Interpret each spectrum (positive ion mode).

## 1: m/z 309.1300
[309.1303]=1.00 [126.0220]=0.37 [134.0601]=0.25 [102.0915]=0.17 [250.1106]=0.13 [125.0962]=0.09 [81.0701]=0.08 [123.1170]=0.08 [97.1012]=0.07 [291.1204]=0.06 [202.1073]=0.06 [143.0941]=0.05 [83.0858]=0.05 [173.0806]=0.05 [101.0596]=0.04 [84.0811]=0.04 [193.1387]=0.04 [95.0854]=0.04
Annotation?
Ion formula probably C11H21N2O8+. The call may need more than this one scan. (p = 0.70). tR 167 s.
Possible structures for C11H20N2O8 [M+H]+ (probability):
- NC(=O)CCC(NCC(=O)C(O)C(O)C(O)CO)C(=O)O 0.30
- something else 0.70
Peak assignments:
- m/z 309.1303 precursor
- m/z 202.1073 C9H16NO4+
- m/z 173.0806 C8H13O4+
- m/z 134.0601 C8H8NO+
- m/z 125.0962 C8H13O+
- m/z 123.1170 C9H15+
- m/z 102.0915 C5H12NO+
- m/z 101.0596 C5H9O2+
- m/z 97.1012 C7H13+
- m/z 95.0854 C7H11+
- m/z 84.0811 C5H10N+
- m/z 83.0858 C6H11+
- m/z 81.0701 C6H9+

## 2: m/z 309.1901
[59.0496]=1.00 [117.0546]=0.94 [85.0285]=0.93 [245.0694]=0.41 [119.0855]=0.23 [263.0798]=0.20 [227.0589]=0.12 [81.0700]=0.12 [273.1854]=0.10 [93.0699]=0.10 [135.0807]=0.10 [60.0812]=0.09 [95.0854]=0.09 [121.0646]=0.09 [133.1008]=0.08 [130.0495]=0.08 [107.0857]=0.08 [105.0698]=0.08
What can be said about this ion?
Small ions: 135.0807 C9H11O+, 130.0495 C5H8NO3+, 119.0855 C9H11+, 117.0546 C5H9O3+, 107.0857 C8H11+, 105.0698 C8H9+, 95.0854 C7H11+, 93.0699 C7H9+, 85.0285 C4H5O2+, 81.0700 C6H9+, 60.0812 C3H10N+, 59.0496 C3H7O+. Commonly read as 85.0285 (the acylcarnitine marker), though other structures fit. Candidate ion formulas, none certain: C14H29O7+ (score 0.28, explains 70%). tR 192 s.

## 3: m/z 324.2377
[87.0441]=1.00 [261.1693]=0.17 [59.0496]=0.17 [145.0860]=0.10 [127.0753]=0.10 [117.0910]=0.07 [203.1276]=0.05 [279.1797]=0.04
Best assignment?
Ion formula probably C15H34NO6+. (p = 0.70). tR 184 s.
Peak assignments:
- m/z 279.1797 C13H27O6+ (C2H7N lost)
- m/z 261.1693 C13H25O5+ (C2H9NO lost)
- m/z 145.0860 C7H13O3+
- m/z 127.0753 C7H11O2+
- m/z 117.0910 C6H13O2+
- m/z 87.0441 C4H7O2+
- m/z 59.0496 C3H7O+

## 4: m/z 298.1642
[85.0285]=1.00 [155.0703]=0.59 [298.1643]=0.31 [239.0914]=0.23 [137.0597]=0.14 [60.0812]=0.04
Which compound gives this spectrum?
Ion formula probably C15H24NO5+. A better scan would help confirm this. (p = 0.72). tR 180 s.
Peak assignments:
- m/z 298.1643 precursor
- m/z 239.0914 C12H15O5+ (C3H9N lost)
- m/z 155.0703 C8H11O3+
- m/z 137.0597 C8H9O2+
- m/z 85.0285 C4H5O2+
- m/z 60.0812 C3H10N+

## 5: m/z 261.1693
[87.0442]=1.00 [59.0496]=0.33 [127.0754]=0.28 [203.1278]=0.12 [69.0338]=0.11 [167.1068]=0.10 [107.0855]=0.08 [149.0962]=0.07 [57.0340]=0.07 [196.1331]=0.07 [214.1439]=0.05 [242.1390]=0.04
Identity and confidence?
Ion formula probably C13H25O5+. (p = 0.65). tR 184 s.
Peak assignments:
- m/z 203.1278 C10H19O4+ (C3H6O lost)
- m/z 167.1068 C10H15O2+ (C3H10O3 lost)
- m/z 149.0962 C10H13O+
- m/z 127.0754 C7H11O2+
- m/z 107.0855 C8H11+
- m/z 87.0442 C4H7O2+
- m/z 69.0338 C4H5O+
- m/z 59.0496 C3H7O+
- m/z 57.0340 C3H5O+

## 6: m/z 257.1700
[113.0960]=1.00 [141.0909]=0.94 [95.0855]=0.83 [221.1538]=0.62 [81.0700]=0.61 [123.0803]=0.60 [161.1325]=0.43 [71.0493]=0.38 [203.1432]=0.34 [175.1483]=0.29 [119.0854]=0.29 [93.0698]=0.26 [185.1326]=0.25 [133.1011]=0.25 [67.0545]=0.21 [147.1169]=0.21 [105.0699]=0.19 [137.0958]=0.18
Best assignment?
Small ions: 95.0855 C7H11+, 93.0698 C7H9+, 81.0700 C6H9+, 71.0493 C4H7O+, 67.0545 C5H7+. tR 209 s.

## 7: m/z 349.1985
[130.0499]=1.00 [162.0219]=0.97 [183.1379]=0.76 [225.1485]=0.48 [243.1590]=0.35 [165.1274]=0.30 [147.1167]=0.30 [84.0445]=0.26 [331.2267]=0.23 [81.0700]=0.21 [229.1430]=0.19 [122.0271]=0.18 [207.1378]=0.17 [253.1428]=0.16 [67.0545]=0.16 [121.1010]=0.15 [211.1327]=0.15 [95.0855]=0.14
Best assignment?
Small ions: 147.1167 C11H15+, 130.0499 C5H8NO3+, 121.1010 C9H13+, 95.0855 C7H11+, 84.0445 C4H6NO+, 81.0700 C6H9+, 67.0545 C5H7+. Commonly read as 84.0445 (glutamate or glutamine fragment), though other structures fit. tR 212 s.

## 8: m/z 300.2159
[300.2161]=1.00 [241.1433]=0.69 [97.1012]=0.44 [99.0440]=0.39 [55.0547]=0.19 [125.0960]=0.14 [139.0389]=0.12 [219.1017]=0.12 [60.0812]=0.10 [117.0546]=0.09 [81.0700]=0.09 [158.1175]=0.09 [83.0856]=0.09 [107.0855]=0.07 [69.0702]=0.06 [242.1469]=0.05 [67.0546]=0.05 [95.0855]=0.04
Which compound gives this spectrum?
Ion formula probably C16H30NO4+. A better scan would help confirm this. (p = 0.75). tR 205 s.
Peak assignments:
- m/z 300.2161 precursor
- m/z 241.1433 C13H21O4+ (C3H9N lost)
- m/z 158.1175 C8H16NO2+
- m/z 139.0389 C7H7O3+
- m/z 125.0960 C8H13O+
- m/z 117.0546 C5H9O3+
- m/z 107.0855 C8H11+
- m/z 99.0440 C5H7O2+
- m/z 97.1012 C7H13+
- m/z 95.0855 C7H11+
- m/z 83.0856 C6H11+
- m/z 81.0700 C6H9+
- m/z 69.0702 C5H9+
- m/z 67.0546 C5H7+
- m/z 60.0812 C3H10N+
- m/z 55.0547 C4H7+

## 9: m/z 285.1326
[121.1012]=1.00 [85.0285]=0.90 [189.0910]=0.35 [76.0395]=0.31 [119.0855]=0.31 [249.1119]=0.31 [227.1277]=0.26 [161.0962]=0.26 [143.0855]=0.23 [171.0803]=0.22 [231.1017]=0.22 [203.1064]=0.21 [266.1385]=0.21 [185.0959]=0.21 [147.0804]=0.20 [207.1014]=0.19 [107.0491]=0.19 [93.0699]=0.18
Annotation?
Likely formula C14H20O6 ([M+H]+, ion C14H21O6+). (p = 0.85). tR 171 s.
Peak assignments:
- m/z 249.1119 C14H17O4+ (2 H2O lost)
- m/z 231.1017 C14H15O3+ (3 H2O lost)
- m/z 227.1277 C12H19O4+ (C2H2O2 lost)
- m/z 207.1014 C12H15O3+ (C2H6O3 lost)
- m/z 203.1064 C13H15O2+ (CH6O4 lost)
- m/z 189.0910 C12H13O2+ (C2H8O4 lost)
- m/z 185.0959 C13H13O+
- m/z 171.0803 C12H11O+
- m/z 161.0962 C11H13O+
- m/z 147.0804 C10H11O+
- m/z 143.0855 C11H11+
- m/z 121.1012 C9H13+
- m/z 119.0855 C9H11+
- m/z 107.0491 C7H7O+
- m/z 93.0699 C7H9+
- m/z 85.0285 C4H5O2+

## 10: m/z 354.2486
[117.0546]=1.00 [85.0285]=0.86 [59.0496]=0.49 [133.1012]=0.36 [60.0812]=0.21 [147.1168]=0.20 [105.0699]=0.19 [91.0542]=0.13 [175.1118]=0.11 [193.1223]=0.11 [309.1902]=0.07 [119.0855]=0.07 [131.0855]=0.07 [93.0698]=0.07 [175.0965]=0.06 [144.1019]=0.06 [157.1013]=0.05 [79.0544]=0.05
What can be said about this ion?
Candidate ion formulas, none certain: C16H36NO7+ (score 0.80, explains 100%). Assuming C16H36NO7+: assigned ions: 309.1902 C14H29O7+, 193.1223 C12H17O2+, 175.1118 C12H15O+, 175.0965 C8H15O4+, 157.1013 C12H13+, 147.1168 C11H15+, 133.1012 C10H13+, 131.0855 C10H11+, 119.0855 C9H11+, 117.0546 C5H9O3+, 105.0699 C8H9+, 93.0698 C7H9+, 91.0542 C7H7+, 85.0285 C4H5O2+, 79.0544 C6H7+, 59.0496 C3H7O+. tR 188 s.

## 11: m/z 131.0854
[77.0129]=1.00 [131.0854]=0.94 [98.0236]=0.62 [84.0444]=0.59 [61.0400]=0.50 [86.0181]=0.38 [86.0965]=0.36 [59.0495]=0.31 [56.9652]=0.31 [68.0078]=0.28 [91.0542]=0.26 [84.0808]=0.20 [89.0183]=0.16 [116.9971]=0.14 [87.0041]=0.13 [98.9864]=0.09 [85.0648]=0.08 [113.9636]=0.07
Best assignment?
Small ions: 91.0542 C7H7+. Commonly read as 91.0542 (benzyl or tropylium), though other structures fit. tR 204 s.

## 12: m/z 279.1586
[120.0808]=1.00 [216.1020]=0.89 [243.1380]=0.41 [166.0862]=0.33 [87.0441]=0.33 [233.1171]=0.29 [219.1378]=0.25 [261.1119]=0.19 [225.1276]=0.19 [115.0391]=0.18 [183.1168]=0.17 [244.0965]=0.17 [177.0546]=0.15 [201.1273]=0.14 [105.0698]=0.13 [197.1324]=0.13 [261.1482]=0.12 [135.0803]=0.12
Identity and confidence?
Neutral losses: 2 H2O to 243.1380, C2H6O to 233.1171, 3 H2O to 225.1276, C2H4O2 to 219.1378. Small ions: 120.0808 C8H10N+, 115.0391 C5H7O3+, 105.0698 C8H9+, 87.0441 C4H7O2+. Commonly read as 120.0808 (phenylalanine immonium), though other structures fit. Candidate ion formulas, none certain: C10H24N4O3P+ (score 0.16, explains 75%). tR 172 s.

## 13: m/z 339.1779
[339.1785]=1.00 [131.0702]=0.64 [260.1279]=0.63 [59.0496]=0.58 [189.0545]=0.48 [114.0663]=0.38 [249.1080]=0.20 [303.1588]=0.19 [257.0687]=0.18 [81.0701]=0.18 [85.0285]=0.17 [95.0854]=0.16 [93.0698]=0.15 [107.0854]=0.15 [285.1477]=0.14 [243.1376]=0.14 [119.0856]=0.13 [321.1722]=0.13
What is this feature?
Likely formula C16H28O6 ([M+Na]+, ion C16H28NaO6+). Another ion of the same compound would help confirm this. (p = 0.78). tR 206 s.
Peak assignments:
- m/z 339.1785 precursor
- m/z 243.1376 C16H19O2+ (H9NaO4 lost)
- m/z 131.0702 C6H11O3+
- m/z 119.0856 C9H11+
- m/z 107.0854 C8H11+
- m/z 95.0854 C7H11+
- m/z 93.0698 C7H9+
- m/z 85.0285 C4H5O2+
- m/z 81.0701 C6H9+
- m/z 59.0496 C3H7O+

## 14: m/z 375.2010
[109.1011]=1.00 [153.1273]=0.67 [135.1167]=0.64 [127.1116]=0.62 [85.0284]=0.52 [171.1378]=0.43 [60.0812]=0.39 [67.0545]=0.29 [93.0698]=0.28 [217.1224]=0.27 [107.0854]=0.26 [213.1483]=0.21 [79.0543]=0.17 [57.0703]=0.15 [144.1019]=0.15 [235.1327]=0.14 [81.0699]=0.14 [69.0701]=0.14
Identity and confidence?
Ion formula probably C18H31O8+. (p = 0.86). tR 211 s.
Peak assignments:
- m/z 213.1483 C12H21O3+
- m/z 171.1378 C10H19O2+
- m/z 153.1273 C10H17O+
- m/z 135.1167 C10H15+
- m/z 127.1116 C8H15O+
- m/z 109.1011 C8H13+
- m/z 107.0854 C8H11+
- m/z 93.0698 C7H9+
- m/z 85.0284 C4H5O2+
- m/z 81.0699 C6H9+
- m/z 79.0543 C6H7+
- m/z 69.0701 C5H9+
- m/z 67.0545 C5H7+
- m/z 57.0703 C4H9+

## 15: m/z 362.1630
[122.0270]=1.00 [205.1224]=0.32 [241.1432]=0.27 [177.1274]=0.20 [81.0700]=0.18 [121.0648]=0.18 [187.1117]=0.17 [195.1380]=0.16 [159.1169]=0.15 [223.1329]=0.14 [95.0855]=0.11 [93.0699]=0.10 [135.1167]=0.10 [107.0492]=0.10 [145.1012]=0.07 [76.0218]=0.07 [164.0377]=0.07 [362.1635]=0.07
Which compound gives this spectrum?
Likely formula C16H27NO6S ([M+H]+, ion C16H28NO6S+). Class: Carboxylic acids and derivatives. (p = 0.90). tR 197 s.
Peak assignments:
- m/z 362.1635 precursor
- m/z 241.1432 C13H21O4+
- m/z 223.1329 C13H19O3+
- m/z 205.1224 C13H17O2+
- m/z 195.1380 C12H19O2+
- m/z 187.1117 C13H15O+
- m/z 177.1274 C12H17O+
- m/z 164.0377 C5H10NO3S+
- m/z 159.1169 C12H15+
- m/z 145.1012 C11H13+
- m/z 135.1167 C10H15+
- m/z 122.0270 C3H8NO2S+
- m/z 121.0648 C8H9O+
- m/z 107.0492 C7H7O+
- m/z 95.0855 C7H11+
- m/z 93.0699 C7H9+
- m/z 81.0700 C6H9+
- m/z 76.0218 C2H6NS+

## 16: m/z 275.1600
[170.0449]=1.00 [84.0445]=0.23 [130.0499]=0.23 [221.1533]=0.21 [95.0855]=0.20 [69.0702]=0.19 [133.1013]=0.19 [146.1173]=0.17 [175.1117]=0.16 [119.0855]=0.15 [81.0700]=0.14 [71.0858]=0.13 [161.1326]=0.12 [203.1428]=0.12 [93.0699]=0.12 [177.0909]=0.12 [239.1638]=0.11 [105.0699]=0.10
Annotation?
Neutral losses: C5H7NO3 to 146.1173. Small ions: 161.1326 C12H17+, 133.1013 C10H13+, 130.0499 C5H8NO3+, 119.0855 C9H11+, 105.0699 C8H9+, 95.0855 C7H11+, 93.0699 C7H9+, 84.0445 C4H6NO+, 81.0700 C6H9+, 71.0858 C5H11+, 69.0702 C5H9+. Commonly read as 84.0445 (glutamate or glutamine fragment), though other structures fit. tR 176 s.

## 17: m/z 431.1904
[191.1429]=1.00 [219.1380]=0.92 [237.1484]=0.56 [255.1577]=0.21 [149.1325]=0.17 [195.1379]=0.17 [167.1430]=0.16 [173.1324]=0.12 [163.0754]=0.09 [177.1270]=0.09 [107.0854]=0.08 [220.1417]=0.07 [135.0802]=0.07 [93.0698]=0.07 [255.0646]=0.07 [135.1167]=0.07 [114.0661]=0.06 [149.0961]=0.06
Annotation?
Likely formula C20H30O10 ([M+H]+, ion C20H31O10+). (p = 0.82). tR 203 s.
Peak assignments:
- m/z 255.1577 C14H23O4+
- m/z 237.1484 C14H21O3+
- m/z 219.1380 C14H19O2+
- m/z 195.1379 C12H19O2+
- m/z 191.1429 C13H19O+
- m/z 177.1270 C12H17O+
- m/z 173.1324 C13H17+
- m/z 167.1430 C11H19O+
- m/z 163.0754 C10H11O2+
- m/z 149.1325 C11H17+
- m/z 149.0961 C10H13O+
- m/z 135.1167 C10H15+
- m/z 135.0802 C9H11O+
- m/z 107.0854 C8H11+
- m/z 93.0698 C7H9+

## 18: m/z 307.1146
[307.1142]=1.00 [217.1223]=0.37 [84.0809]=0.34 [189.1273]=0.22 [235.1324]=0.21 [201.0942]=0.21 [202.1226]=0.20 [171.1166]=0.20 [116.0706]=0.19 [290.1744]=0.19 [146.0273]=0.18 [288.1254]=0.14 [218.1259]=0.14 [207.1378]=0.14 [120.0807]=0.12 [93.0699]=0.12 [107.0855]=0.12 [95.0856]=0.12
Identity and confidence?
Small ions: 120.0807 C8H10N+, 116.0706 C5H10NO2+, 107.0855 C8H11+, 95.0856 C7H11+, 93.0699 C7H9+, 84.0809 C5H10N+. Commonly read as 120.0807 (phenylalanine immonium), 84.0809 (lysine or pipecolate immonium), though other structures fit. tR 171 s.

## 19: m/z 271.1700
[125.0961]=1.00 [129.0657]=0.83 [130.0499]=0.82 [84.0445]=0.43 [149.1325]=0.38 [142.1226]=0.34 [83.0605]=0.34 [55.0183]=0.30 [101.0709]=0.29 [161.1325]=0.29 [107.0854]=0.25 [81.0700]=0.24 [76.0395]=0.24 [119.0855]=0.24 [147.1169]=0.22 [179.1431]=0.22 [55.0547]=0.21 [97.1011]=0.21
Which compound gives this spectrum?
Small ions: 161.1325 C12H17+, 149.1325 C11H17+, 147.1169 C11H15+, 119.0855 C9H11+, 107.0854 C8H11+, 97.1011 C7H13+, 83.0605 C4H7N2+, 81.0700 C6H9+, 55.0547 C4H7+, 55.0183 C3H3O+. tR 215 s.

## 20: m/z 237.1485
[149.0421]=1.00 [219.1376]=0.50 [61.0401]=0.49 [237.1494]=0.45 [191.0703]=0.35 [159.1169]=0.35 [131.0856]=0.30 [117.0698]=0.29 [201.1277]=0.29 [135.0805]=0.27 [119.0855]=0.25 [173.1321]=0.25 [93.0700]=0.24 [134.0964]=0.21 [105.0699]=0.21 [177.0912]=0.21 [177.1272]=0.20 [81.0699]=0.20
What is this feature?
Ion formula C14H21O3+; adduct and structure open. (p = 1.00). tR 165 s.
Peak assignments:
- m/z 237.1494 precursor
- m/z 219.1376 C14H19O2+ (H2O lost)
- m/z 201.1277 C14H17O+ (2 H2O lost)
- m/z 177.1272 C12H17O+ (C2H4O2 lost)
- m/z 177.0912 C11H13O2+ (C3H8O lost)
- m/z 173.1321 C13H17+ (CH2O2 + H2O lost)
- m/z 159.1169 C12H15+ (C2H6O3 lost)
- m/z 135.0805 C9H11O+
- m/z 131.0856 C10H11+
- m/z 119.0855 C9H11+
- m/z 117.0698 C9H9+
- m/z 105.0699 C8H9+
- m/z 93.0700 C7H9+
- m/z 81.0699 C6H9+

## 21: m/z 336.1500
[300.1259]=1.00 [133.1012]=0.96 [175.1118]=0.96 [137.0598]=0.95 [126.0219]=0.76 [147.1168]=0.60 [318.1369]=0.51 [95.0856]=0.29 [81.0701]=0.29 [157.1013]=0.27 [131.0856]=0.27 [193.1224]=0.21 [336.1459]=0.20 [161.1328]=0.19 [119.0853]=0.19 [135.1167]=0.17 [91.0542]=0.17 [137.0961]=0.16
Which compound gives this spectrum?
Small ions: 157.1013 C12H13+, 135.1167 C10H15+, 133.1012 C10H13+, 131.0856 C10H11+, 119.0853 C9H11+, 95.0856 C7H11+, 91.0542 C7H7+, 81.0701 C6H9+. Commonly read as 91.0542 (benzyl or tropylium), though other structures fit. tR 197 s.

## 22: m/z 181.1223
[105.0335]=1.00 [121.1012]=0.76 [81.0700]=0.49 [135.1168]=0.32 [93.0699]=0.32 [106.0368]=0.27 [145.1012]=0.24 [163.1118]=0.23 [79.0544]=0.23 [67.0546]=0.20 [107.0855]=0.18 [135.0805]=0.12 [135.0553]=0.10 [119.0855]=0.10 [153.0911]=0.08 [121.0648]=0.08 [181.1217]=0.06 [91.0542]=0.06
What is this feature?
Ion formula C11H17O2+; adduct and structure open. (p = 1.00). tR 165 s.
Peak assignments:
- m/z 181.1217 precursor
- m/z 163.1118 C11H15O+ (H2O lost)
- m/z 153.0911 C9H13O2+ (C2H4 lost)
- m/z 145.1012 C11H13+ (2 H2O lost)
- m/z 135.1168 C10H15+ (CH2O2 lost)
- m/z 135.0805 C9H11O+ (C2H6O lost)
- m/z 121.1012 C9H13+ (C2H4O2 lost)
- m/z 121.0648 C8H9O+ (C3H8O lost)
- m/z 119.0855 C9H11+ (C2H6O2 lost)
- m/z 107.0855 C8H11+ (C3H6O2 lost)
- m/z 93.0699 C7H9+ (C4H8O2 lost)
- m/z 91.0542 C7H7+ (C4H10O2 lost)
- m/z 81.0700 C6H9+
- m/z 79.0544 C6H7+
- m/z 67.0546 C5H7+

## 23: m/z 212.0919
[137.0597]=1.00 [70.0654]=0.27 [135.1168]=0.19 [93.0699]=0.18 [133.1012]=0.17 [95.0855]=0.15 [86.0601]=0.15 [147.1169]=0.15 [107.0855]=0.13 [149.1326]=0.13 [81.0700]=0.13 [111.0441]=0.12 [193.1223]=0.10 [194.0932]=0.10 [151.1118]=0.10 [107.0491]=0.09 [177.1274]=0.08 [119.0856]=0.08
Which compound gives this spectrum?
Likely formula C10H13NO4 ([M+H]+, ion C10H14NO4+). (p = 0.83). tR 198 s.
Possible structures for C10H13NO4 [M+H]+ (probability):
- 2-[(4-hydroxy-3-methoxyphenyl)methylamino]acetic acid, COc1cc(CNCC(=O)O)ccc1O 0.13
- something else 0.87
Peak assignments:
- m/z 137.0597 C8H9O2+ (C2H5NO2 lost)
- m/z 119.0856 C9H11+ (CH3NO4 lost)
- m/z 111.0441 C6H7O2+
- m/z 107.0855 C8H11+
- m/z 107.0491 C7H7O+
- m/z 95.0855 C7H11+
- m/z 93.0699 C7H9+
- m/z 86.0601 C4H8NO+
- m/z 81.0700 C6H9+
- m/z 70.0654 C4H8N+

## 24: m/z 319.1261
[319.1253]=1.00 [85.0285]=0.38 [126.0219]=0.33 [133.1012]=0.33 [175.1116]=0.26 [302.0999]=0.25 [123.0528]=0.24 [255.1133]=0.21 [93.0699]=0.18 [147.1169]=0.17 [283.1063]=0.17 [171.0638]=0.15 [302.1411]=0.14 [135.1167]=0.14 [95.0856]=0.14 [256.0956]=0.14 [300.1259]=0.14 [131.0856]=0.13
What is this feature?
Likely formula C14H20N2O5 ([M+Na]+, ion C14H20N2NaO5+). (p = 0.79). tR 195 s.
Peak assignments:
- m/z 319.1253 precursor
- m/z 302.0999 C14H17NNaO5+ (NH3 lost)
- m/z 256.0956 C13H15NNaO3+ (CH5NO2 lost)
- m/z 175.1116 C12H15O+
- m/z 147.1169 C11H15+
- m/z 135.1167 C10H15+
- m/z 133.1012 C10H13+
- m/z 131.0856 C10H11+
- m/z 123.0528 C4H8N2NaO+
- m/z 95.0856 C7H11+
- m/z 93.0699 C7H9+
- m/z 85.0285 C4H5O2+

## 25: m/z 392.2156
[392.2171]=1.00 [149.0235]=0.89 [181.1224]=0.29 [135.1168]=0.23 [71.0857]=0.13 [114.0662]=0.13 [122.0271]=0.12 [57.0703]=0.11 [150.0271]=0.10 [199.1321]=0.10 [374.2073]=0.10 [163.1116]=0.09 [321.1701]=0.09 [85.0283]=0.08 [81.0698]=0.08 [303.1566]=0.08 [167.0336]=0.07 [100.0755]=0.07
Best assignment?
Small ions: 135.1168 C10H15+, 114.0662 C4H8N3O+, 85.0283 C4H5O2+, 81.0698 C6H9+, 71.0857 C5H11+, 57.0703 C4H9+. Candidate ion formulas, none certain: C20H30N3O5+ (score 0.25, explains 95%). tR 189 s.

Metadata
Source: Homo sapiens
Instrument: Q Exactive
Study design: Urine metabolomics of children and adolescents comparing healthy participants with those with type 1 diabetes. Untargeted LC-MS/MS profiling of urine samples, with solvent blanks, washes and standard mixes as controls.
Preparation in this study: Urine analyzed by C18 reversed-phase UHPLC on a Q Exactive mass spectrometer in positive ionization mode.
Clinical group: type 1 diabetes
Material: urine
Method: C18 RP-UHPLC positive mode, Q Exactive
Project: SEED Grants - - Urine
